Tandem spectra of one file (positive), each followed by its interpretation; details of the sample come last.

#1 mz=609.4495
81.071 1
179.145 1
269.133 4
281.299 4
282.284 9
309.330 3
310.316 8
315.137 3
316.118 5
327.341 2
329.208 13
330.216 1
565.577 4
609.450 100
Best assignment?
Best ion formula, uncertain: C37H62NaO5+. Another ion of the same compound would help confirm this. tR 6.7 min.

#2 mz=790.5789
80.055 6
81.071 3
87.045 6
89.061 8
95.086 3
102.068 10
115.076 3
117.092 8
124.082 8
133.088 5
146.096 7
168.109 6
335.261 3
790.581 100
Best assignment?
A weak lead: HexCer 38:3;O3, C44H81NO9, [M+Na]+. Another ion of the same compound would help confirm this. Estimated probability 0.75. tR 6.9 min.
Peak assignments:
  m/z 790.581 C44H81NNaO9+ (precursor)
  m/z 335.261 C24H33N+•
  m/z 146.096 C10H12N+
  m/z 115.076 C6H11O2+
  m/z 95.086 C7H11+
  m/z 87.045 C4H7O2+
  m/z 81.071 C6H9+

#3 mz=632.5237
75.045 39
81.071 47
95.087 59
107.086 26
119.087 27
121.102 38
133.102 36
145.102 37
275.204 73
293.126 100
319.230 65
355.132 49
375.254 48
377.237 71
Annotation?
Best ion formula, uncertain: C39H70NO5+. tR 6.7 min.

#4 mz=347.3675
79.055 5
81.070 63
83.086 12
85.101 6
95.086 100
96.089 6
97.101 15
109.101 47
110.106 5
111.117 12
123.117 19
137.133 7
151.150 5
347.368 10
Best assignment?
Best ion formula, uncertain: C25H47+. Estimated probability 0.72. tR 6.8 min.
Peak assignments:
  m/z 347.368 C25H47+ (precursor)
  m/z 137.133 C10H17+
  m/z 123.117 C9H15+
  m/z 111.117 C8H15+
  m/z 109.101 C8H13+
  m/z 97.101 C7H13+
  m/z 95.086 C7H11+
  m/z 85.101 C6H13+
  m/z 83.086 C6H11+
  m/z 81.070 C6H9+
  m/z 79.055 C6H7+

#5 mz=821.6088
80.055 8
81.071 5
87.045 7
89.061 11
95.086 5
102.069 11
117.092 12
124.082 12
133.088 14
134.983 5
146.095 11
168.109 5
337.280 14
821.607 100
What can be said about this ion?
Best ion formula, uncertain: C46H86NaO10+. Another ion of the same compound would help confirm this. tR 6.7 min.

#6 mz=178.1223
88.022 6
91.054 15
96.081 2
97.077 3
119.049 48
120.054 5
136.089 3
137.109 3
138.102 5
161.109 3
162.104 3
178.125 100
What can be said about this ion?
Losses from the precursor: C3H9N to 119.049. Candidate ion formulas, none certain: C11H16NO+ (score 0.63, explains 51%). Top candidate: [M+H]+ of C11H15NO. If C11H16NO+: peaks explained: 119.049 C8H7O+, 96.081 C6H10N+, 91.054 C7H7+. tR 6.9 min.

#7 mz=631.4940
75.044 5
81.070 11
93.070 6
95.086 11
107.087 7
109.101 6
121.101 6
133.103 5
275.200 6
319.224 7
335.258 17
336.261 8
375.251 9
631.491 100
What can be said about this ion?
Best ion formula, uncertain: C37H68NaO6+. tR 6.7 min.
Peak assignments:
  m/z 631.491 C37H68NaO6+ (precursor)
  m/z 375.251 C21H36NaO4+
  m/z 335.258 C21H35O3+
  m/z 319.224 C18H32NaO3+
  m/z 275.200 C18H27O2+
  m/z 109.101 C8H13+
  m/z 95.086 C7H11+
  m/z 93.070 C7H9+
  m/z 81.070 C6H9+
  m/z 75.044 C3H7O2+

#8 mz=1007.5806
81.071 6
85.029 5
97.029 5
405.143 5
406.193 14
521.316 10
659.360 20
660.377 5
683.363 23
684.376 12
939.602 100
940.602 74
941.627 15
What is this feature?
Small ions: 97.029 C5H5O2+, 81.071 C6H9+. tR 6.8 min.

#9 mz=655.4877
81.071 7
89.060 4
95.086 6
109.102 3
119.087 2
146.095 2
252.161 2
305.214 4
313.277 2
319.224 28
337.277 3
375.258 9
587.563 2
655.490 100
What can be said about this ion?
C39H68NaO6+; most likely C39H68O6 as [M+Na]+. No structure assigned. A better scan would help confirm this. Estimated probability 0.77. tR 6.7 min.
Peak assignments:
  m/z 655.490 C39H68NaO6+ (precursor)
  m/z 319.224 C18H32NaO3+
  m/z 119.087 C9H11+
  m/z 109.102 C8H13+
  m/z 95.086 C7H11+
  m/z 81.071 C6H9+

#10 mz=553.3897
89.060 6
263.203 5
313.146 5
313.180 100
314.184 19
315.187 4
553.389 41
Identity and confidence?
Best ion formula, uncertain: C30H58NaO5S+. Estimated probability 0.71. tR 6.7 min.
Peak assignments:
  m/z 553.389 C30H58NaO5S+ (precursor)
  m/z 313.180 C15H30NaO3S+
  m/z 313.146 C14H26NaO4S+
  m/z 263.203 C14H31O2S+
Structure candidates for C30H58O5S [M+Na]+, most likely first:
  Didodecyl 3,3'-sulphinylbispropionate, CCCCCCCCCCCCOC(=O)CC[S+]([O-])CCC(=O)OCCCCCCCCCCCC: 0.37
  other: 0.63

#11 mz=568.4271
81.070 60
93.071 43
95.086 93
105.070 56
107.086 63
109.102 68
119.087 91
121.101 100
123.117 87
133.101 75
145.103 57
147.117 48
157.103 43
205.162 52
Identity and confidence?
Small ions: 147.117 C11H15+, 123.117 C9H15+, 107.086 C8H11+, 105.070 C8H9+, 95.086 C7H11+, 81.070 C6H9+. tR 6.9 min.

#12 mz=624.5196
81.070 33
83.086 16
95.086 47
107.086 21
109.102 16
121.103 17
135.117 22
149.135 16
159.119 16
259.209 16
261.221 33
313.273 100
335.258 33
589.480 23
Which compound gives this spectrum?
Best ion formula, uncertain: C37H70NO6+. tR 6.7 min.
Peak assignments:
  m/z 589.480 C37H65O5+
  m/z 335.258 C21H35O3+
  m/z 313.273 C19H37O3+
  m/z 261.221 C18H29O+
  m/z 135.117 C10H15+
  m/z 107.086 C8H11+
  m/z 95.086 C7H11+
  m/z 83.086 C6H11+
  m/z 81.070 C6H9+

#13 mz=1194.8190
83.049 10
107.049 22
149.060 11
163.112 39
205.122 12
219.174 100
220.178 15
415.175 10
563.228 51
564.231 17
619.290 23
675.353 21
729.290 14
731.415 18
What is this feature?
[M+NH4]+ of C73H108O12, probably Antioxidant 1010, CC(C)(C)c1cc(CCC(=O)OCC(COC(=O)CCc2cc(C(C)(C)C)c(O)c(C(C)(C)C)c2)(COC(=O)CCc2cc(C(C)(C)C)c(O)c(C(C)(C)C)c2)COC(=O)CCc2cc(C(C)(C)C)c(O)c(C(C)(C)C)c2)cc(C(C)(C)C)c1O. Estimated probability 0.84. tR 6.8 min.
Peak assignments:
  m/z 731.415 C44H59O9+
  m/z 729.290 C41H45O12+
  m/z 675.353 C40H51O9+
  m/z 415.175 C23H27O7+
  m/z 219.174 C15H23O+
  m/z 205.122 C13H17O2+
  m/z 163.112 C11H15O+
  m/z 149.060 C9H9O2+
  m/z 107.049 C7H7O+ hydroxybenzyl
  m/z 83.049 C5H7O+
Structure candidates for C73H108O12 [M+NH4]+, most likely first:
  Antioxidant 1010, CC(C)(C)c1cc(CCC(=O)OCC(COC(=O)CCc2cc(C(C)(C)C)c(O)c(C(C)(C)C)c2)(COC(=O)CCc2cc(C(C)(C)C)c(O)c(C(C)(C)C)c2)COC(=O)CCc2cc(C(C)(C)C)c(O)c(C(C)(C)C)c2)cc(C(C)(C)C)c1O: 0.84
  other: 0.16

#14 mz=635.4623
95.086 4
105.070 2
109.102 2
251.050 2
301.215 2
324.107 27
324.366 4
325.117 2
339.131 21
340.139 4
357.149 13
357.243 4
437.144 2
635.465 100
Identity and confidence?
Ion formula C39H64NaO5+; adduct and structure open. Another ion of the same compound would help confirm this. tR 6.7 min.

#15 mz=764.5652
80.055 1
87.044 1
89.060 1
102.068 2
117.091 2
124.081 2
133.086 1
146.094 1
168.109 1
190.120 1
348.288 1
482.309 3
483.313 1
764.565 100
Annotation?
Probably HexCer 36:2;O3, C42H79NO9, as [M+Na]+. A better scan would help confirm this. Estimated probability 0.76. tR 6.8 min.
Peak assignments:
  m/z 764.565 C42H79NNaO9+ (precursor)
  m/z 190.120 C10H17NNaO+
  m/z 146.094 C8H13NNa+
  m/z 117.091 C6H13O2+
  m/z 87.044 C4H7O2+

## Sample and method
Species: Zea mays with Bacillus subtilis
Acquired on: Q-Exactive
Preparation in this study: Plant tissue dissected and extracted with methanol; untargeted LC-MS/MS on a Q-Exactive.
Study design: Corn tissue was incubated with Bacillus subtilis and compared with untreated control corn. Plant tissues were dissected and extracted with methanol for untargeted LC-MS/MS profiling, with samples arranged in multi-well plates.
Material: corn plant tissue
Extract: methanol
Treatment: Bacillus subtilis inoculation
Dataset: Corn-Bacillus Interaction V
Repository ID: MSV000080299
